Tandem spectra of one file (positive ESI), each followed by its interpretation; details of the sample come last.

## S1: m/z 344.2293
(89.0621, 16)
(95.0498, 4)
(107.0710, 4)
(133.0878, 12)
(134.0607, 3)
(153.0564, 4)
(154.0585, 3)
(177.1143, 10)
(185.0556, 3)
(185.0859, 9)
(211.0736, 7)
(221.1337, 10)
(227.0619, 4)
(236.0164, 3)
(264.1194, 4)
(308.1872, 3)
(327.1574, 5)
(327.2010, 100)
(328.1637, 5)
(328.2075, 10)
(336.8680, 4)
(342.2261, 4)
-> Likely heptaethylene glycol, OCCOCCOCCOCCOCCOCCOCCO (C14H30O8, [M+NH4]+). This scan alone may not settle the call. Confidence 0.85. Eluted at 2.3 min.
Assigned peaks: 327.2010: C14H31O8+ (NH3 lost); 177.1143: C11H15NO+•
Ranked candidates for C14H30O8 [M+NH4]+: heptaethylene glycol, OCCOCCOCCOCCOCCOCCOCCO 85%; not listed 15%

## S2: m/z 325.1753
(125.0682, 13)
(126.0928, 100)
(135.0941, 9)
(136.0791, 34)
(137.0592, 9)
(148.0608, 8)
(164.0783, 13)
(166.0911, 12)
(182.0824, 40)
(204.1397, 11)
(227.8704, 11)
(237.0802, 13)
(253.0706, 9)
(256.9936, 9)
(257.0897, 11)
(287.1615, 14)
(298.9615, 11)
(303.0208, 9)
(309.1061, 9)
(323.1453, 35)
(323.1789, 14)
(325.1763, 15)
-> Ion formula probably C16H25N2O5+. This scan alone may not settle the call. Eluted at 2.8 min.

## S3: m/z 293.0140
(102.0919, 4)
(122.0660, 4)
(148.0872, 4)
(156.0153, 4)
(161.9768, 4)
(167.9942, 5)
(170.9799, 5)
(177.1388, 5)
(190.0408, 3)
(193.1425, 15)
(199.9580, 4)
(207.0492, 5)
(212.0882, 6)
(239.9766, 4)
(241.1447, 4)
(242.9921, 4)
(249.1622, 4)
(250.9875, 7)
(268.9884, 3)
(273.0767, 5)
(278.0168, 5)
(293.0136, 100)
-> Ion formula probably C9H10N4NaO2S2+. This scan alone may not settle the call. Eluted at 2.5 min.

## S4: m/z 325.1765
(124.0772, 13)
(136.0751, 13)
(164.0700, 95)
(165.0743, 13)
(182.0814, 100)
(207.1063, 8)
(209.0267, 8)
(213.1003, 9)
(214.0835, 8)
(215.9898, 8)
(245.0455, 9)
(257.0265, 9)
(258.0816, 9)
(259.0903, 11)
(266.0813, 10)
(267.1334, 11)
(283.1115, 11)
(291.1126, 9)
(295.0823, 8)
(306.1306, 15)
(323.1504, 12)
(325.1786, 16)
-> Ion formula probably C16H25N2O5+. This scan alone may not settle the call. Confidence 0.72. Eluted at 2.8 min.
Assigned peaks: 325.1786: precursor; 267.1334: C13H19N2O4+ (C3H6O lost); 182.0814: C9H12NO3+; 164.0700: C9H10NO2+; 136.0751: C8H10NO+

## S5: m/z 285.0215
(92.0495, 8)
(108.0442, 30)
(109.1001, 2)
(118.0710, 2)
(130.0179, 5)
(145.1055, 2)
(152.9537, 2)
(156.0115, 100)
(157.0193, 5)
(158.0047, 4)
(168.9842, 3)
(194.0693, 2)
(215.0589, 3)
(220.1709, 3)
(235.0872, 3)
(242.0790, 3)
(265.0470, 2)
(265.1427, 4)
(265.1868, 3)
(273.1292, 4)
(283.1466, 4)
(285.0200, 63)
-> Likely Sulfachloropyridazine, Nc1ccc(S(=O)(=O)Nc2ccc(Cl)nn2)cc1 (C10H9ClN4O2S, [M+H]+). Confidence 0.76. Eluted at 2.8 min.
Assigned peaks: 285.0200: precursor; 156.0115: C6H6NO2S+ (piece *S(=O)(=O)c1ccc(N)cc1); 108.0442: C6H6NO+; 92.0495: C6H6N+ (piece *c1ccc(N)cc1)
Ranked candidates for C10H9ClN4O2S [M+H]+: Sulfachloropyridazine, Nc1ccc(S(=O)(=O)Nc2ccc(Cl)nn2)cc1 76%; Sulfaclozine, Nc1ccc(S(=O)(=O)Nc2cncc(Cl)n2)cc1 11%; not listed 13%

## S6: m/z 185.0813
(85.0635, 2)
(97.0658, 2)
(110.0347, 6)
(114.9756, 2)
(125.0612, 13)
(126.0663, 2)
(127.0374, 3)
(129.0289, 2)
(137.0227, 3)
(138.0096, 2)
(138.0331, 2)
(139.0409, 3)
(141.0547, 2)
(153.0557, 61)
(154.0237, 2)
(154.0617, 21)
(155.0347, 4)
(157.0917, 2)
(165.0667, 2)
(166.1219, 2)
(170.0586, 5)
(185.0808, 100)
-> The ion is C9H13O4+. This scan alone may not settle the call. Eluted at 2.2 min.

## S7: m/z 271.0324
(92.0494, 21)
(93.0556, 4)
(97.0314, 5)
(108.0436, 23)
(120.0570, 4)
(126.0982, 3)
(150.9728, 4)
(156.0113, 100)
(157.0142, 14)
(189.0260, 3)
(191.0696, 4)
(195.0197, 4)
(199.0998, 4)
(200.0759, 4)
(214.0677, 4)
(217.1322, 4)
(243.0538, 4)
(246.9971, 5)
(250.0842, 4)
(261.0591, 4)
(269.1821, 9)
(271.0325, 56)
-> Likely sulfamethizole, Cc1nnc(NS(=O)(=O)c2ccc(N)cc2)s1 (C9H10N4O2S2, [M+H]+). Likely class: Benzene and substituted derivatives. Confidence 0.89. Eluted at 2.5 min.
Assigned peaks: 271.0325: precursor; 156.0113: C6H6NO2S+ (piece *S(=O)(=O)c1ccc(N)cc1); 108.0436: C6H6NO+; 92.0494: C6H6N+ (piece *c1ccc(N)cc1)
Ranked candidates for C9H10N4O2S2 [M+H]+: sulfamethizole, Cc1nnc(NS(=O)(=O)c2ccc(N)cc2)s1 89%; not listed 11%

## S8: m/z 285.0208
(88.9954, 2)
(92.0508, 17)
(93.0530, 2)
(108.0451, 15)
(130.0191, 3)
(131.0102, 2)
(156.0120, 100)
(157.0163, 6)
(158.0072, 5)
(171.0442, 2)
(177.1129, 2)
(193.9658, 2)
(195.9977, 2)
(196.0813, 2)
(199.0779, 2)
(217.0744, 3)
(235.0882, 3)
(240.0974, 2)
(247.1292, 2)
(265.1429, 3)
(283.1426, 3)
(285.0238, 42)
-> Likely Sulfachloropyridazine, Nc1ccc(S(=O)(=O)Nc2ccc(Cl)nn2)cc1 (C10H9ClN4O2S, [M+H]+). Likely class: Benzene and substituted derivatives. Confidence 0.88. Eluted at 2.8 min.
Assigned peaks: 156.0120: C6H6NO2S+ (piece *S(=O)(=O)c1ccc(N)cc1); 108.0451: C6H6NO+
Ranked candidates for C10H9ClN4O2S [M+H]+: Sulfachloropyridazine, Nc1ccc(S(=O)(=O)Nc2ccc(Cl)nn2)cc1 88%; Sulfaclozine, Nc1ccc(S(=O)(=O)Nc2cncc(Cl)n2)cc1 4%; not listed 8%

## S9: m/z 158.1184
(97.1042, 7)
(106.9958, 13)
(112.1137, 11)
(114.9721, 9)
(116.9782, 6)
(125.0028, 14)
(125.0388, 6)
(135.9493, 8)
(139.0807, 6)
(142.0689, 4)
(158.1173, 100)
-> Ion formula probably C8H16NO2+. This scan alone may not settle the call. Eluted at 2.3 min.

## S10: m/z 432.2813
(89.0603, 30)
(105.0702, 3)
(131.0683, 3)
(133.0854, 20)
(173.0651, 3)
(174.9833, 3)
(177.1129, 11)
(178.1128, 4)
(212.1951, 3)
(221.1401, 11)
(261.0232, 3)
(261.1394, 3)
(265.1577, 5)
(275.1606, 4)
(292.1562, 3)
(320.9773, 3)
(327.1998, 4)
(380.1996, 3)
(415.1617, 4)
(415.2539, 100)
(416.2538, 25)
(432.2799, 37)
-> Likely Nonaethylene glycol, OCCOCCOCCOCCOCCOCCOCCOCCOCCO (C18H38O10, [M+NH4]+). Likely class: Organooxygen compounds. Confidence 0.83. Eluted at 2.6 min.
Assigned peaks: 432.2799: precursor; 415.2539: C18H39O10+ (NH3 lost); 221.1401: C13H19NO2+•; 177.1129: C8H17O4+ (piece *CCOCCOCCOCCO); 133.0854: C6H13O3+ (piece *CCOCCOCCO); 89.0603: C4H9O2+ (piece *CCOCCO)
Ranked candidates for C18H38O10 [M+NH4]+: Nonaethylene glycol, OCCOCCOCCOCCOCCOCCOCCOCCOCCO 83%; not listed 17%

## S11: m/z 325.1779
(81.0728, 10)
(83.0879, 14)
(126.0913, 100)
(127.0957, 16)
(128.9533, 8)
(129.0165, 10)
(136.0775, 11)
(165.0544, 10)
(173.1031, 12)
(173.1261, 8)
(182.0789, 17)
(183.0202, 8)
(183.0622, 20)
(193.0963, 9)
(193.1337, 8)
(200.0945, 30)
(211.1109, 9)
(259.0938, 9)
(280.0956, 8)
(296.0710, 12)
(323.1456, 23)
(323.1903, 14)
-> Ion formula probably C16H25N2O5+. This scan alone may not settle the call. Eluted at 2.9 min.

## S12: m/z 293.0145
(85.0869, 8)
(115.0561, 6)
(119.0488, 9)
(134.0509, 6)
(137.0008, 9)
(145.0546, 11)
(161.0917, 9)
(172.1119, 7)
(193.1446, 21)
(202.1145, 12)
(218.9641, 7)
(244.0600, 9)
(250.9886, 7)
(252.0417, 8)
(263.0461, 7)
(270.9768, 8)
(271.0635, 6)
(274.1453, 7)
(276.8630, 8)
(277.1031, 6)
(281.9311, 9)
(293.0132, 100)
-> Ion formula probably C9H10N4NaO2S2+. This scan alone may not settle the call. Eluted at 2.5 min.

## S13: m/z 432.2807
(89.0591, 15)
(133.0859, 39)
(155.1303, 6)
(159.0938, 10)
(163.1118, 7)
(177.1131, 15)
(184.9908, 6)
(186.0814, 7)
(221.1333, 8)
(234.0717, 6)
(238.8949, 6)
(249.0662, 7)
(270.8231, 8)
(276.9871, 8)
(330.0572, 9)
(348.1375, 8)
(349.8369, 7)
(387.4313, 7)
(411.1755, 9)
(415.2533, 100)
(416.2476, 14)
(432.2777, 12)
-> Ion formula probably C18H42NO10+. Another ion of the same compound would help confirm this. Confidence 0.78. Eluted at 2.6 min.
Assigned peaks: 432.2777: precursor; 416.2476: C17H38NO10+ (CH4 lost); 415.2533: C18H39O10+ (NH3 lost); 221.1333: C17H17+; 163.1118: C11H15O+; 133.0859: C6H13O3+; 89.0591: C4H9O2+

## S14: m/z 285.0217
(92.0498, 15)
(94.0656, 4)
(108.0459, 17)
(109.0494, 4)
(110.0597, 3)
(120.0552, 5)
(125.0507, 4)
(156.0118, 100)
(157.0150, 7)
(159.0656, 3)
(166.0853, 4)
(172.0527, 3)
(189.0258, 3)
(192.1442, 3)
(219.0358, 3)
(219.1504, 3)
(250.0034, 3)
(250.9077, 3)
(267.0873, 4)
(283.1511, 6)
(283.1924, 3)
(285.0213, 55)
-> Likely Sulfachloropyridazine, Nc1ccc(S(=O)(=O)Nc2ccc(Cl)nn2)cc1 (C10H9ClN4O2S, [M+H]+). Likely class: Benzene and substituted derivatives. Confidence 0.86. Eluted at 2.8 min.
Assigned peaks: 285.0213: precursor; 156.0118: C6H6NO2S+ (piece *S(=O)(=O)c1ccc(N)cc1); 120.0552: C6H6N3+; 94.0656: C6H8N+ (piece *c1ccc(N)cc1); 92.0498: C6H6N+ (piece *c1ccc(N)cc1)
Ranked candidates for C10H9ClN4O2S [M+H]+: Sulfachloropyridazine, Nc1ccc(S(=O)(=O)Nc2ccc(Cl)nn2)cc1 86%; Sulfaclozine, Nc1ccc(S(=O)(=O)Nc2cncc(Cl)n2)cc1 4%; not listed 10%

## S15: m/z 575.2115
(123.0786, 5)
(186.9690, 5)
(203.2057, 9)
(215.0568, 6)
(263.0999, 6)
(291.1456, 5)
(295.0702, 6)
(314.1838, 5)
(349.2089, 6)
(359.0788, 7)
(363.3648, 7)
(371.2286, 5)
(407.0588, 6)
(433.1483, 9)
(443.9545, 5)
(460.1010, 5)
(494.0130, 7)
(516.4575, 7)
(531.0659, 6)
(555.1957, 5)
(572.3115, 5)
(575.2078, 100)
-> Ion formula probably C27H36NaO12+. Another ion of the same compound would help confirm this. Eluted at 2.9 min.

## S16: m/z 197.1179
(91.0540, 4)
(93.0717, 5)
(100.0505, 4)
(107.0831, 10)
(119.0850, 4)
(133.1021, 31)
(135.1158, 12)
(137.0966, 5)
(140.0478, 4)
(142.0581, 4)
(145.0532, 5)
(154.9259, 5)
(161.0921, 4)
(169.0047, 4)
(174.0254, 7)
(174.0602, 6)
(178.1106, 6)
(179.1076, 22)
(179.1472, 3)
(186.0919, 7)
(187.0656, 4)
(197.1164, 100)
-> The ion is C11H17O3+. Eluted at 2.9 min.

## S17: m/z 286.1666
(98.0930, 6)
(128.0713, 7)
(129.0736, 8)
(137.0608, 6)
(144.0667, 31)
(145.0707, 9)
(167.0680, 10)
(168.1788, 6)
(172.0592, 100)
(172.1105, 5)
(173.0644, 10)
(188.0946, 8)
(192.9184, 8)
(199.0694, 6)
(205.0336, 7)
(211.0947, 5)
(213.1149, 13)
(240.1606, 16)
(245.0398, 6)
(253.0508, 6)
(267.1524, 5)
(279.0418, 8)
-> Neutral losses: CH2O2 to 240.1606. Fragments with one fitting formula: 128.0713 C6H10NO2+. Eluted at 2.5 min.

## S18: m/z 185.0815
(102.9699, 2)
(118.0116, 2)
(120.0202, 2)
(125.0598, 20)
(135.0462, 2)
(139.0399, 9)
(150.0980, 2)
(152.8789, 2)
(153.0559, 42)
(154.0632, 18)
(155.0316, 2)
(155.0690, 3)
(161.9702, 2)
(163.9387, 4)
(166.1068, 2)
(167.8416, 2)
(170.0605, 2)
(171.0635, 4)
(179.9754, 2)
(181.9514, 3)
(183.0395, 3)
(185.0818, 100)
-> The ion is C9H13O4+. This scan alone may not settle the call. Eluted at 2.2 min.

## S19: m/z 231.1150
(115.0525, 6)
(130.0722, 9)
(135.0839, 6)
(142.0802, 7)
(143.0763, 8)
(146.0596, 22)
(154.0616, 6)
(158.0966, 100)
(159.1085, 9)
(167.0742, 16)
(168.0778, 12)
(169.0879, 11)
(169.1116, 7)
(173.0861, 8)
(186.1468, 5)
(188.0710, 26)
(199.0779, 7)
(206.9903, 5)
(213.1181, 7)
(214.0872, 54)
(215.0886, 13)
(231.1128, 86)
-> Neutral losses: NH3 to 214.0872. Eluted at 2.4 min.

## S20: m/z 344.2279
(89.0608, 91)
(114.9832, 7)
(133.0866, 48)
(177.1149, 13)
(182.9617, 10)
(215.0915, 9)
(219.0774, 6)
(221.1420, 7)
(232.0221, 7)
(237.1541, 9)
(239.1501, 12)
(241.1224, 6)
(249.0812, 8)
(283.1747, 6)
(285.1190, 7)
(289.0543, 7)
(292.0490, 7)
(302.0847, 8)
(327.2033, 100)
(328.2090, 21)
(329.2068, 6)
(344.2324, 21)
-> The ion is C14H34NO8+. This scan alone may not settle the call. Eluted at 2.4 min.

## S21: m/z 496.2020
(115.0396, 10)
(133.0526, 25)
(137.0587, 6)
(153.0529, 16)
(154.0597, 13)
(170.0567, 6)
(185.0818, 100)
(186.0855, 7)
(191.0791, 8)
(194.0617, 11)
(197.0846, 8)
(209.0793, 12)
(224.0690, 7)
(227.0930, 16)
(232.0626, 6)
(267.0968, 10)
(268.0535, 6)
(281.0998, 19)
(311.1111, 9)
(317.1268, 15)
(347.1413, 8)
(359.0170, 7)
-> The ion is C20H34NO13+. Eluted at 2.3 min.

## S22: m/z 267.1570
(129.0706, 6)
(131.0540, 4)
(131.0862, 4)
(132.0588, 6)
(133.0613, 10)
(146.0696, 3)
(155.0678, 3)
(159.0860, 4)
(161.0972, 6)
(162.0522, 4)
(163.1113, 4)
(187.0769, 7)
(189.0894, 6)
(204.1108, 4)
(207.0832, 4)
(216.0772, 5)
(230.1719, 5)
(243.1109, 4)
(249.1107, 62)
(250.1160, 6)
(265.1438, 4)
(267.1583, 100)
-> Unknown. Eluted at 2.7 min.

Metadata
Sample origin: Homo sapiens
MS platform: maXis impact HD
Material: stool (fecal swab)
Extract: 90% ethanol-water
Method: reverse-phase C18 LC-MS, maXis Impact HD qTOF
Dataset: American Gut Phase 1 - Metabolomics
Repository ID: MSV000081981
